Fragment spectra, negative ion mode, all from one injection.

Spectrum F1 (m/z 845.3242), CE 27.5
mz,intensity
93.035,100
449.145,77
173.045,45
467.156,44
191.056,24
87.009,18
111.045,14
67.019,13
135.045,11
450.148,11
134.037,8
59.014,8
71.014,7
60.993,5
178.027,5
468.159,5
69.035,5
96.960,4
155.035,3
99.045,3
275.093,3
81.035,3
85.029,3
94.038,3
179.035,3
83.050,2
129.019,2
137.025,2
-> Best ion formula, uncertain: C42H53O18-. (p = 0.60).
Fragment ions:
  59.014: C2H3O2-
  60.993: CHO3-
  67.019: C4H3O-
  69.035: C4H5O-
  71.014: C3H3O2-
  87.009: C3H3O3-
  93.035: C6H5O-
  111.045: C6H7O2-
  135.045: C8H7O2-
  173.045: C7H9O5-
  191.056: C7H11O6-
  449.145: C22H25O10-

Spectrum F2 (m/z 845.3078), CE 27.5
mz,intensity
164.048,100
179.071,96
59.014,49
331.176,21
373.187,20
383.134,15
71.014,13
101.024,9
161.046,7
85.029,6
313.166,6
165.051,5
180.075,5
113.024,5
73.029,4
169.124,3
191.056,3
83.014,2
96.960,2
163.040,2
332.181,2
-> By mass alone: 101.024 C4H5O3-, 85.029 C4H5O2-, 71.014 C3H3O2-, 59.014 C2H3O2-. No confident formula. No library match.

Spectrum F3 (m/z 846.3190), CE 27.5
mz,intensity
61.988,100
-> Best ion formula, uncertain: C41H52NO18-. (p = 0.54).

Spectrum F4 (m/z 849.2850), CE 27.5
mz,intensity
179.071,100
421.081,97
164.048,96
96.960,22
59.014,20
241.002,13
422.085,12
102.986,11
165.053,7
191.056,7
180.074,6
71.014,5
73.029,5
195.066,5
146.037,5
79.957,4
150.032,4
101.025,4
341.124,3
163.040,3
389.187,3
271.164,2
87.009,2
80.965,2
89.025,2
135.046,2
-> By mass alone: 71.014 C3H3O2-, 59.014 C2H3O2-. No confident formula. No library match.

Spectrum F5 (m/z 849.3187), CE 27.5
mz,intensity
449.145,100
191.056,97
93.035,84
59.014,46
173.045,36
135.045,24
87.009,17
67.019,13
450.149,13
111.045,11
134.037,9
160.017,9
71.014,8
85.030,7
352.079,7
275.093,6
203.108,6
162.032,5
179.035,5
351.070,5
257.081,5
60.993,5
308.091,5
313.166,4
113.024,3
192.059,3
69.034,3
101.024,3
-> Best ion formula, uncertain: C41H53O19-. (p = 0.76).
Fragment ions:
  59.014: C2H3O2-
  60.993: CHO3-
  67.019: C4H3O-
  71.014: C3H3O2-
  85.030: C4H5O2-
  87.009: C3H3O3-
  93.035: C6H5O-
  111.045: C6H7O2-
  135.045: C8H7O2-
  173.045: C7H9O5-
  191.056: C7H11O6-
  203.108: C13H15O2-
  275.093: C15H15O5-
  313.166: C16H25O6-

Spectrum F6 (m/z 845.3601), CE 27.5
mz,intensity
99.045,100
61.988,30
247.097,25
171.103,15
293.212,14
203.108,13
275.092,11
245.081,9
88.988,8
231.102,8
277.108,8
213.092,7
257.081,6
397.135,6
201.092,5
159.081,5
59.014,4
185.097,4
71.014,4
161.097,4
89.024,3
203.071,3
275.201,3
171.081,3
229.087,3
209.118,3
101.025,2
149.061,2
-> By mass alone: 171.103 C9H15O3-, 99.045 C5H7O2-. No confident formula. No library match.

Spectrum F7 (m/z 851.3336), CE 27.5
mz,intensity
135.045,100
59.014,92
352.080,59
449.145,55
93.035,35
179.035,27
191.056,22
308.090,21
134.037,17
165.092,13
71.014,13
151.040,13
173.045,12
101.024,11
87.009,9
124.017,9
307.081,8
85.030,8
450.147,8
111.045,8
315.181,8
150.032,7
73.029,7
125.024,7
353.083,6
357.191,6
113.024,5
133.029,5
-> By mass alone: 151.040 C8H7O3-, 113.024 C5H5O3-, 111.045 C6H7O2-, 101.024 C4H5O3-, 93.035 C6H5O-, 87.009 C3H3O3-, 85.030 C4H5O2-, 73.029 C3H5O2-, 71.014 C3H3O2-, 59.014 C2H3O2-. Possible markers: 93.035 (phenolate). No confident formula. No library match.

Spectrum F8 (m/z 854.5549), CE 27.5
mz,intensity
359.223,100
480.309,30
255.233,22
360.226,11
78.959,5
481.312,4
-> Best ion formula, uncertain: C46H81NO11P-. (p = 0.74).
Fragment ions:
  78.959: O3P-
  255.233: C16H31O2-
  359.223: C15H36O7P-
  480.309: C27H44O7-•

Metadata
Species named by the depositors: Helianthus annuus
MS platform: Q Exactive
Title: Reference metabolome of Helianthus annuus, several tissues, redundant spectra removed
